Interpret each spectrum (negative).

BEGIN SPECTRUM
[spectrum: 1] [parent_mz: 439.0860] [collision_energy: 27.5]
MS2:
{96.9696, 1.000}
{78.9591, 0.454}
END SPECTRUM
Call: Tentative composition C12H24O15P-.
Peaks: 96.9696 H2O4P- | 78.9591 O3P-

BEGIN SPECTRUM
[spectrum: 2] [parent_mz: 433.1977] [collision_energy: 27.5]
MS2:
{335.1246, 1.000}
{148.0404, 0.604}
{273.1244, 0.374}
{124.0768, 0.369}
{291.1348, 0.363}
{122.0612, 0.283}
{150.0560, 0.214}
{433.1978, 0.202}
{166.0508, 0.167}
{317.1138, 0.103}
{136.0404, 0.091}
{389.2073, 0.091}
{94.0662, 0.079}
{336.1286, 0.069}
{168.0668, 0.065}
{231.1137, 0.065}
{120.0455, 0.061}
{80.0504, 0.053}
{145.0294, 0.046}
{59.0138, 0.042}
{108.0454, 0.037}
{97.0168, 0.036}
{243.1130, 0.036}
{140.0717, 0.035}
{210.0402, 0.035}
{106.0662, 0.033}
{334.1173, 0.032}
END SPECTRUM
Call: Ion C22H29N2O7-, likely [M-H]- of C22H30N2O7; structure open.
Peaks: 433.1978 C22H29N2O7- (precursor) | 335.1246 C16H19N2O6- (loss of C6H10O) | 291.1348 C15H19N2O4- | 273.1244 C15H17N2O3- | 231.1137 C13H15N2O2- | 168.0668 C8H10NO3- | 166.0508 C8H8NO3- | 150.0560 C8H8NO2- | 148.0404 C8H6NO2- | 145.0294 C9H5O2- | 136.0404 C7H6NO2- | 124.0768 C7H10NO- | 122.0612 C7H8NO- | 120.0455 C7H6NO- | 94.0662 C6H8N- | 80.0504 C5H6N- | 59.0138 C2H3O2-

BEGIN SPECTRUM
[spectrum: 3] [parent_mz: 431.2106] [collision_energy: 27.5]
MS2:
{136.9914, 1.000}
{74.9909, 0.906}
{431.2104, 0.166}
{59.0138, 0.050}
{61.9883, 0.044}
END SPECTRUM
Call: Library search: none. Ranked ion formulas (unconfirmed): C21H35O7S- (score 0.19, explains 91%).

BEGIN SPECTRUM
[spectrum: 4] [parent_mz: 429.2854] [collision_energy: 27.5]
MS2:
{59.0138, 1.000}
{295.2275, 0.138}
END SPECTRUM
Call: Ion C23H41O7-, likely [M-H]- of C23H42O7; structure open.
Peaks: 59.0138 C2H3O2-

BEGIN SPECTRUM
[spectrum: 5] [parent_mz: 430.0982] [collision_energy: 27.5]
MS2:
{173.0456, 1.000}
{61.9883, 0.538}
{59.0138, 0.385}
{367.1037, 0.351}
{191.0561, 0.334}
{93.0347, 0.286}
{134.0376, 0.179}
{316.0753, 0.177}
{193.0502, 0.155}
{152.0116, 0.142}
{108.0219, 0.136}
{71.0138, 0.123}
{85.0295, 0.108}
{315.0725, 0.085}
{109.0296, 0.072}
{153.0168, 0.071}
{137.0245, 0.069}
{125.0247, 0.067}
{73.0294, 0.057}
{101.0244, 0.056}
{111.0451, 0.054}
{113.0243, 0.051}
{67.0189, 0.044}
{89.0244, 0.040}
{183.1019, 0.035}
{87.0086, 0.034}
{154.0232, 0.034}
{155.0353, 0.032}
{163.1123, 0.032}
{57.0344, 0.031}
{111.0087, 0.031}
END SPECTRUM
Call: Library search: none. No formula scored well. Low-mass fragments fit 125.0247 C6H5O3-, 113.0243 C5H5O3-, 111.0451 C6H7O2-, 109.0296 C6H5O2-, 101.0244 C4H5O3-, 93.0347 C6H5O-, 85.0295 C4H5O2-, 73.0294 C3H5O2-, 71.0138 C3H3O2-, 59.0138 C2H3O2-. Possible markers: 93.0347 (phenolate).

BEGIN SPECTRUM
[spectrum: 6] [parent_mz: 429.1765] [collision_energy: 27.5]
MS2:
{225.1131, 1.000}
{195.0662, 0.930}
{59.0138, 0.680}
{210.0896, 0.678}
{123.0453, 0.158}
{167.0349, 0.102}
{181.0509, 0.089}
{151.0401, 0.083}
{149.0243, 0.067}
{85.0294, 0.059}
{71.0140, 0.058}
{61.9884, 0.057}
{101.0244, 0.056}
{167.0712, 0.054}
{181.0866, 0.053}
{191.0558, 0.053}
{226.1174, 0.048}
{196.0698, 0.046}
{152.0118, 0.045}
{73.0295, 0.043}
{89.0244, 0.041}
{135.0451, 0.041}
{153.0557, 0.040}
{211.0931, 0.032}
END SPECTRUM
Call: Tentative composition C20H29O10-.
Peaks: 225.1131 C12H17O4- | 210.0896 C11H14O4-• | 195.0662 C10H11O4- | 191.0558 C7H11O6- | 181.0866 C10H13O3- | 181.0509 C9H9O4- | 167.0712 C9H11O3- | 167.0349 C8H7O4- | 153.0557 C8H9O3- | 151.0401 C8H7O3- | 149.0243 C8H5O3- | 135.0451 C8H7O2- | 123.0453 C7H7O2- | 101.0244 C4H5O3- | 89.0244 C3H5O3- | 85.0294 C4H5O2- | 73.0295 C3H5O2- | 71.0140 C3H3O2- | 59.0138 C2H3O2-

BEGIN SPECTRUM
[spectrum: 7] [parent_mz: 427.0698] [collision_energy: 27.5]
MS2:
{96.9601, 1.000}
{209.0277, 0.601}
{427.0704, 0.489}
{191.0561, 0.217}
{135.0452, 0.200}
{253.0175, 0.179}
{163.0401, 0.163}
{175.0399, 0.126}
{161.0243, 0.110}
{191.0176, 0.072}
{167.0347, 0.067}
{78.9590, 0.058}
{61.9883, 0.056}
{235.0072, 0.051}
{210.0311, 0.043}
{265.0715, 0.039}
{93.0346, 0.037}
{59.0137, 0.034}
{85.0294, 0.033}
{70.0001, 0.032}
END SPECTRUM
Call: Ion C18H19O10S-, likely [M-H]- of C18H20O10S; structure open.
Peaks: 427.0704 C18H19O10S- (precursor) | 253.0175 C11H9O5S- | 235.0072 C11H7O4S- | 209.0277 C10H9O3S- | 191.0561 C7H11O6- | 191.0176 C10H7O2S- | 175.0399 C10H7O3- | 167.0347 C8H7O4- | 163.0401 C9H7O3- | 161.0243 C9H5O3- | 135.0452 C8H7O2- | 96.9601 HO4S-

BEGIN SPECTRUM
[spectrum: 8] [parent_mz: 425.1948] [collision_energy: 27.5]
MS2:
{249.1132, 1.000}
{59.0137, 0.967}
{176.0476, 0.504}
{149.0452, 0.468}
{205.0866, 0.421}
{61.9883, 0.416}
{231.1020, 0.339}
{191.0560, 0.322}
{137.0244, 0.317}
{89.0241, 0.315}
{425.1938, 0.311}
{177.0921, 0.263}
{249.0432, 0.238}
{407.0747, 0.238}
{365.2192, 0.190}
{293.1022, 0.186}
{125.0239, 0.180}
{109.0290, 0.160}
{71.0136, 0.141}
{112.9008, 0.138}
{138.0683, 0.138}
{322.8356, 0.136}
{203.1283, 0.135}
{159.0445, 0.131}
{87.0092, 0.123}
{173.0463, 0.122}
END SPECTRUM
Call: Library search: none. No formula scored well. Low-mass fragments fit 173.0463 C7H9O5-, 137.0244 C7H5O3-, 87.0092 C3H3O3-, 71.0136 C3H3O2-, 59.0137 C2H3O2-. Possible markers: 137.0244 (hydroxybenzoate).

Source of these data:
Organism listed for the study: Zanthoxylum armatum
Instrument: Q Exactive
Dataset: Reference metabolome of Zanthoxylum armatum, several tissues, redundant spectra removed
